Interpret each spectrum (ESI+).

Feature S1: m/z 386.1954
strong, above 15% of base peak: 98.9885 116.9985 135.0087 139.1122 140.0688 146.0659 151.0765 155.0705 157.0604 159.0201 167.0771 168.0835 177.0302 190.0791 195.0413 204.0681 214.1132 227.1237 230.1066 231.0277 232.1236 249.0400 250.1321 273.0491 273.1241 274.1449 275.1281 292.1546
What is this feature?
Small ions: 151.0765 C9H11O2+. No confident formula. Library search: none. Eluted at 5.2 min.

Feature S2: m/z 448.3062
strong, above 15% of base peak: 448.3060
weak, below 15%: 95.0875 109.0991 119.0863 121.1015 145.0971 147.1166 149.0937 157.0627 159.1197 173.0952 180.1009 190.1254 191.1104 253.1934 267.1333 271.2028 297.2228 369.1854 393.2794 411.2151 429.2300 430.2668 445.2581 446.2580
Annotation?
Ion formula probably C26H42NO5+. Eluted at 5.3 min.

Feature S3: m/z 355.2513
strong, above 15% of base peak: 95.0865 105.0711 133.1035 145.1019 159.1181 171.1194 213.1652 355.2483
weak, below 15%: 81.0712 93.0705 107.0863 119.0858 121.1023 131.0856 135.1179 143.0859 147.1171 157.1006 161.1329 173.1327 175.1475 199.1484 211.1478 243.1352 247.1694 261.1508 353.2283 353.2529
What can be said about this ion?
Small ions: 161.1329 C12H17+, 147.1171 C11H15+, 145.1019 C11H13+, 143.0859 C11H11+, 135.1179 C10H15+, 131.0856 C10H11+, 121.1023 C9H13+, 119.0858 C9H11+, 107.0863 C8H11+, 105.0711 C8H9+, 95.0865 C7H11+, 93.0705 C7H9+. Ranked ion formulas (unconfirmed): C19H36N2O2P+ (score 0.26, explains 67%). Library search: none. Eluted at 5.4 min.

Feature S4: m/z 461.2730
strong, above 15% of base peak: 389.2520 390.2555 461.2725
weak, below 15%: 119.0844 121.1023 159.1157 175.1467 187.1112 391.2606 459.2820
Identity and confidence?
C21H42NaO9+; most likely C21H42O9 as [M+Na]+. No structure assigned. Estimated probability 0.77. Eluted at 5.4 min.
Peak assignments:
  m/z 461.2725 C21H42NaO9+ (precursor)
  m/z 389.2520 C18H38NaO7+
Chance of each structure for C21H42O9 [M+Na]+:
  CC(O)COC(C)COC(C)COC(C)COC(C)COC(C)COCCC(=O)O: 0.24
  CC(O)COC(C)COC(C)COC(C)COC(C)COC(C)COC(C)C(=O)O (in silico): 0.11
  other: 0.65

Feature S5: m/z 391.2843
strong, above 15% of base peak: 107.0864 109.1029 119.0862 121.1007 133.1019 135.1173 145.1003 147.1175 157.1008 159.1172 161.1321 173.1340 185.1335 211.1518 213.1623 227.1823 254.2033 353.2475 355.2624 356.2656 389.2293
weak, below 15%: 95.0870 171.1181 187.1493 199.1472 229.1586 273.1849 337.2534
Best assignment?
Ion formula C24H39O4+; adduct and structure open. A better scan would help confirm this. Eluted at 5.4 min.

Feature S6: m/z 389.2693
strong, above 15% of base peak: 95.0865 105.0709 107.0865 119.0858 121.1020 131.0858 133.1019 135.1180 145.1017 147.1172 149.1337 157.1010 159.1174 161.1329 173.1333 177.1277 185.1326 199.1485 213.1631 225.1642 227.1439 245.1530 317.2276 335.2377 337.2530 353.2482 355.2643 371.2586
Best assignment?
[M+H-H2O]+ of C24H38O5; a weak lead is CC(CCC(=O)O)C1CCC2C3C(=O)C(O)C4CC(O)CCC4(C)C3CCC12C or something close to it. Likely class: Steroids and steroid derivatives. Estimated probability 0.54. Eluted at 5.6 min.
Peak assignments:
  m/z 371.2586 C24H35O3+
  m/z 353.2482 C24H33O2+
  m/z 335.2377 C24H31O+
  m/z 317.2276 C24H29+
  m/z 227.1439 C16H19O+
  m/z 225.1642 C17H21+
  m/z 199.1485 C15H19+
  m/z 185.1326 C14H17+
  m/z 177.1277 C12H17O+
  m/z 173.1333 C13H17+
  m/z 161.1329 C12H17+
  m/z 159.1174 C12H15+
  m/z 157.1010 C12H13+
  m/z 149.1337 C11H17+
  m/z 147.1172 C11H15+
  m/z 145.1017 C11H13+
  m/z 135.1180 C10H15+
  m/z 133.1019 C10H13+
  m/z 131.0858 C10H11+
  m/z 121.1020 C9H13+
  m/z 119.0858 C9H11+
  m/z 107.0865 C8H11+
  m/z 105.0709 C8H9+
  m/z 95.0865 C7H11+
Chance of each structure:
  3,12-Diketocholanic acid, CC(CCC(=O)O)C1CCC2C3CCC4CC(=O)CCC4(C)C3CC(=O)C12C as [M+H]+: 0.27
  CC(CCC(=O)O)C1CCC2C3C(=O)C(O)C4CC(O)CCC4(C)C3CCC12C as [M+H-H2O]+: 0.06
  7-Ketodeoxycholic acid, CC(CCC(=O)O)C1CCC2C3C(=O)CC4CC(O)CCC4(C)C3CC(O)C12C as [M+H-H2O]+: 0.04
  3,7-Diketocholanic acid, CC(CCC(=O)O)C1CCC2C3C(=O)CC4CC(=O)CCC4(C)C3CCC12C as [M+H]+: 0.03
  CC(CCC(=O)O)C1CCC2C3C(=O)CC4CC(O)CCC4(C)C3C(O)CC12C as [M+H-H2O]+: 0.03
  other: 0.57

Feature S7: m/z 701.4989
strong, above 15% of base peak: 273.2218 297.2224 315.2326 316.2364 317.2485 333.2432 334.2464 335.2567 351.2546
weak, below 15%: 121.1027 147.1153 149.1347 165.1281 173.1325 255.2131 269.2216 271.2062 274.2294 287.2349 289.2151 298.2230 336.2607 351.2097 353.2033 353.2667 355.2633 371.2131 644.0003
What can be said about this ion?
Ion formula probably C42H69O8+. Likely class: Steroids and steroid derivatives. Estimated probability 0.78. Eluted at 5.8 min.
Peak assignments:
  m/z 355.2633 C24H35O2+
  m/z 351.2546 C21H35O4+
  m/z 333.2432 C21H33O3+
  m/z 317.2485 C21H33O2+
  m/z 315.2326 C21H31O2+
  m/z 297.2224 C21H29O+
  m/z 273.2218 C19H29O+
  m/z 271.2062 C19H27O+
  m/z 255.2131 C19H27+
  m/z 173.1325 C13H17+
  m/z 165.1281 C11H17O+
  m/z 121.1027 C9H13+

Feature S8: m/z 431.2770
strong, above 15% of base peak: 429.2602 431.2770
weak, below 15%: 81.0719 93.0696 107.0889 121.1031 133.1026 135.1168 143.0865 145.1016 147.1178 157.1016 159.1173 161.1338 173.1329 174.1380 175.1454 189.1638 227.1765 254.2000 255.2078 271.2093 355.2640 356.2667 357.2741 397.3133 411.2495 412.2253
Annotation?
Ion formula C24H40NaO5+; adduct and structure open. Eluted at 5.9 min.

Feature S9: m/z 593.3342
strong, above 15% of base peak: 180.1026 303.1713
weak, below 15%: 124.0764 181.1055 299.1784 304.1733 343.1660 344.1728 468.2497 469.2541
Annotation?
[M+H]+ of C33H44N4O6; best candidate, uncertain: Urobilinogen, CCC1=C(C)C(Cc2[nH]c(Cc3[nH]c(CC4NC(=O)C(C)=C4CC)c(C)c3CCC(=O)O)c(CCC(=O)O)c2C)NC1=O. Likely class: Tetrapyrroles and derivatives. Estimated probability 0.69. Eluted at 5.9 min.
Peak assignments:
  m/z 468.2497 C26H34N3O5+
  m/z 344.1728 C19H24N2O4+•
  m/z 343.1660 C19H23N2O4+
  m/z 303.1713 C17H23N2O3+
  m/z 180.1026 C10H14NO2+
  m/z 124.0764 C7H10NO+
Chance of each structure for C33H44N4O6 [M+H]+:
  Urobilinogen, CCC1=C(C)C(Cc2[nH]c(Cc3[nH]c(CC4NC(=O)C(C)=C4CC)c(C)c3CCC(=O)O)c(CCC(=O)O)c2C)NC1=O: 0.69
  CCC1=C(C)C(Cc2[nH]c(Cc3[nH]c(CC4NC(=O)C(CC)=C4C)c(C)c3CCC(=O)O)c(CCC(=O)O)c2C)NC1=O: 0.06
  other: 0.25

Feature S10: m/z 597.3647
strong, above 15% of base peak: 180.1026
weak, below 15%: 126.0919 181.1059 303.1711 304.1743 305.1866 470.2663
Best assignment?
Likely Stercobilinogen, CCC1C(=O)NC(Cc2[nH]c(Cc3[nH]c(CC4NC(=O)C(C)C4CC)c(C)c3CCC(=O)O)c(CCC(=O)O)c2C)C1C (C33H48N4O6, [M+H]+). Likely class: Tetrapyrroles and derivatives. Estimated probability 0.71. Eluted at 6.0 min.
Peak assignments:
  m/z 305.1866 C17H25N2O3+
  m/z 303.1711 C17H23N2O3+
  m/z 180.1026 C10H14NO2+
Chance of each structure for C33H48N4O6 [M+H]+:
  Stercobilinogen, CCC1C(=O)NC(Cc2[nH]c(Cc3[nH]c(CC4NC(=O)C(C)C4CC)c(C)c3CCC(=O)O)c(CCC(=O)O)c2C)C1C: 0.71
  other: 0.29

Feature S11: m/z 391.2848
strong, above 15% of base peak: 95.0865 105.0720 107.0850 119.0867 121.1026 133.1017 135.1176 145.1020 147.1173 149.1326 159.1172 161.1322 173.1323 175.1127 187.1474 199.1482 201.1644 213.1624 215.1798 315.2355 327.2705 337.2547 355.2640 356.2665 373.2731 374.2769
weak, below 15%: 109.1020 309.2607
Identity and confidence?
C24H39O4+; most likely C24H38O4 as [M+H]+. No structure assigned. Likely class: Steroids and steroid derivatives. Estimated probability 0.78. Eluted at 6.1 min.
Peak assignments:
  m/z 355.2640 C24H35O2+
  m/z 337.2547 C24H33O+
  m/z 327.2705 C23H35O+
  m/z 215.1798 C16H23+
  m/z 201.1644 C15H21+
  m/z 199.1482 C15H19+
  m/z 175.1127 C12H15O+
  m/z 173.1323 C13H17+
  m/z 161.1322 C12H17+
  m/z 159.1172 C12H15+
  m/z 149.1326 C11H17+
  m/z 147.1173 C11H15+
  m/z 145.1020 C11H13+
  m/z 135.1176 C10H15+
  m/z 133.1017 C10H13+
  m/z 121.1026 C9H13+
  m/z 119.0867 C9H11+
  m/z 109.1020 C8H13+
  m/z 95.0865 C7H11+
Chance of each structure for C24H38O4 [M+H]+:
  CC(CCC(=O)O)C1CCC2C3CC(=O)C4CC(O)CCC4(C)C3CCC12C: 0.09
  3beta,7beta-Dihydroxychol-5-en-24-oic Acid, CC(CCC(=O)O)C1CCC2C3C(O)C=C4CC(O)CCC4(C)C3CCC12C: 0.05
  other: 0.86

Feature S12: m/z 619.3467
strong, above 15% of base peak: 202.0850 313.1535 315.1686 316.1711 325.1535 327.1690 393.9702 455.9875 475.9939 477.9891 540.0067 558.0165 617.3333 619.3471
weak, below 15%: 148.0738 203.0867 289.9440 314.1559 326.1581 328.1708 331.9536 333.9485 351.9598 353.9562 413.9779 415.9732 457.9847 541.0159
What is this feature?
[M+Na]+ of C33H48N4O6; best candidate, uncertain: Stercobilinogen, CCC1C(=O)NC(Cc2[nH]c(Cc3[nH]c(CC4NC(=O)C(C)C4CC)c(C)c3CCC(=O)O)c(CCC(=O)O)c2C)C1C. Estimated probability 0.70. Eluted at 6.1 min.
Peak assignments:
  m/z 619.3471 C33H48N4NaO6+ (precursor)
  m/z 202.0850 C10H13NNaO2+
  m/z 148.0738 C7H11NNaO+
Chance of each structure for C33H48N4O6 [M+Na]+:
  Stercobilinogen, CCC1C(=O)NC(Cc2[nH]c(Cc3[nH]c(CC4NC(=O)C(C)C4CC)c(C)c3CCC(=O)O)c(CCC(=O)O)c2C)C1C: 0.70
  other: 0.30

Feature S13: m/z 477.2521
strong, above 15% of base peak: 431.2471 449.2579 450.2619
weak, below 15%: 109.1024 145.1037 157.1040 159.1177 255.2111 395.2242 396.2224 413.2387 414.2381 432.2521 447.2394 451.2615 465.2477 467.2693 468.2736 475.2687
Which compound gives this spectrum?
Precursor loses CO to 449.2579, CH2O2 to 431.2471, CH2O2 + H2O to 413.2387. No confident formula. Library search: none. Eluted at 6.1 min.

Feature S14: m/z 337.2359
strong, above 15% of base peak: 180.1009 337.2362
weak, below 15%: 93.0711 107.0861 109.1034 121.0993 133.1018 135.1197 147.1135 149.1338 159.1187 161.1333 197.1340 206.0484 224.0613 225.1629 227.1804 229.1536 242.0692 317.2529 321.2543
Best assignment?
Ion formula probably C18H34NaO4+. A better scan would help confirm this. Eluted at 6.2 min.

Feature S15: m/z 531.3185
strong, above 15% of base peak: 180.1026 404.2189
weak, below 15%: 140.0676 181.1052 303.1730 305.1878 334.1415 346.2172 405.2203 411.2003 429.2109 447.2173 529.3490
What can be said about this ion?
Ranked ion formulas (unconfirmed): C28H43N4O6+ (score 0.12, explains 66%). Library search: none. Eluted at 6.2 min.

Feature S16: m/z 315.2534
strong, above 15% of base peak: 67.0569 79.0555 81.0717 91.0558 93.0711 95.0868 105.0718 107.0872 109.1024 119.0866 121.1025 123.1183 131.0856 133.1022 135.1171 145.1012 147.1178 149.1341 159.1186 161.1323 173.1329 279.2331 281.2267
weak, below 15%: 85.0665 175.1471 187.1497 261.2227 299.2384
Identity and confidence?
C18H35O4+; most likely C18H34O4 as [M+H]+. No structure assigned. Estimated probability 0.89. Eluted at 6.3 min.
Peak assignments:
  m/z 279.2331 C18H31O2+
  m/z 261.2227 C18H29O+
  m/z 173.1329 C13H17+
  m/z 161.1323 C12H17+
  m/z 149.1341 C11H17+
  m/z 147.1178 C11H15+
  m/z 145.1012 C11H13+
  m/z 135.1171 C10H15+
  m/z 133.1022 C10H13+
  m/z 131.0856 C10H11+
  m/z 123.1183 C9H15+
  m/z 121.1025 C9H13+
  m/z 119.0866 C9H11+
  m/z 109.1024 C8H13+
  m/z 95.0868 C7H11+
  m/z 93.0711 C7H9+
  m/z 79.0555 C6H7+
Chance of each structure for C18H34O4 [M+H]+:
  18-hydroxy-(9,10)-epoxy-octadecanoate, O=C(O)CCCCCCCC1OC1CCCCCCCCO: 0.11
  other: 0.89

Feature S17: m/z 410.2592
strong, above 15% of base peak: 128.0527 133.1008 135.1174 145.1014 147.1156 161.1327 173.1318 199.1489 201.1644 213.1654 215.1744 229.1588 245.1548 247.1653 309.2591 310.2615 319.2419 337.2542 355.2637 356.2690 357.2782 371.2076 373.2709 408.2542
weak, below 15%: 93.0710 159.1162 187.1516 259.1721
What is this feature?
Small ions: 161.1327 C12H17+, 145.1014 C11H13+, 135.1174 C10H15+, 93.0710 C7H9+. No confident formula. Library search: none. Eluted at 6.3 min.

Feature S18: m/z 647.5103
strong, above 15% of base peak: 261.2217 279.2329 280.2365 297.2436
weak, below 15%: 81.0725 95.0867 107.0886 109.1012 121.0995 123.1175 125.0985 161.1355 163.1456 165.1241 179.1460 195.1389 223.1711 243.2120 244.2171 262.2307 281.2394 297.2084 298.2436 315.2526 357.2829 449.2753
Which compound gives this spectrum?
Ion formula probably C36H71O9+. Estimated probability 0.57. Eluted at 6.6 min.
Peak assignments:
  m/z 297.2436 C18H33O3+
  m/z 279.2329 C18H31O2+
  m/z 261.2217 C18H29O+
  m/z 243.2120 C18H27+
  m/z 123.1175 C9H15+
  m/z 95.0867 C7H11+

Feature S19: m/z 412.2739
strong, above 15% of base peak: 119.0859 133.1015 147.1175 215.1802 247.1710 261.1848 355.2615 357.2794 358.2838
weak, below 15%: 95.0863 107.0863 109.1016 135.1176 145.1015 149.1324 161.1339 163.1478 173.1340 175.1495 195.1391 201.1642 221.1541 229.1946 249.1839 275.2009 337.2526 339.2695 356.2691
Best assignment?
Small ions: 173.1340 C13H17+, 161.1339 C12H17+, 149.1324 C11H17+, 147.1175 C11H15+, 145.1015 C11H13+, 135.1176 C10H15+, 133.1015 C10H13+, 119.0859 C9H11+, 109.1016 C8H13+, 107.0863 C8H11+, 95.0863 C7H11+. No confident formula. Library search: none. Eluted at 6.6 min.

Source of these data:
Organism or sample type: Rattus norvegicus
Mass spectrometer: impact
Material: cecal content
Method: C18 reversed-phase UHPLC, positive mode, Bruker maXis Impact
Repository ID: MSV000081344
